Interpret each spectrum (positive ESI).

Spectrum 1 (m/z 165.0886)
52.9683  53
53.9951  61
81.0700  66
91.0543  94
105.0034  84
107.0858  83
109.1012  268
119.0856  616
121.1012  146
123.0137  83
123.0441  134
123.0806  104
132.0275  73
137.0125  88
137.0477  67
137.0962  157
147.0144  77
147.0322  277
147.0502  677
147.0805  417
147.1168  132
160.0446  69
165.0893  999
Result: Fragments with one fitting formula: 123.0806 C8H11O+, 109.1012 C8H13+, 91.0543 C7H7+, 81.0700 C6H9+. Retention 2.9 min.

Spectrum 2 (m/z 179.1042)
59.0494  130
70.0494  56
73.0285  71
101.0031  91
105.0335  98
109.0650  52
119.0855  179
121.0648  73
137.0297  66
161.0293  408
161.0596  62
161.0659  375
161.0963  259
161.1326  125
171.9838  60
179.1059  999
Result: Composition C9H16NaO2+; not identified further. Another ion of the same compound would help confirm this. Retention 2.9 min.

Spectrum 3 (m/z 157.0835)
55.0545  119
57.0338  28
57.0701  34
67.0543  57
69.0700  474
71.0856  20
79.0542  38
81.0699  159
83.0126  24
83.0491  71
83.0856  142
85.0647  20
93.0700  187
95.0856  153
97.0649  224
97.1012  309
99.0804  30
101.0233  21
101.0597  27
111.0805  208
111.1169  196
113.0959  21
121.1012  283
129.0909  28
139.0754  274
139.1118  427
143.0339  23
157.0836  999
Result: C6H14NaO3+; most likely C6H14O3 as [M+Na]+. No structure assigned. Retention 2.9 min.

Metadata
Method: laboratory 24
Run type: blank
Project: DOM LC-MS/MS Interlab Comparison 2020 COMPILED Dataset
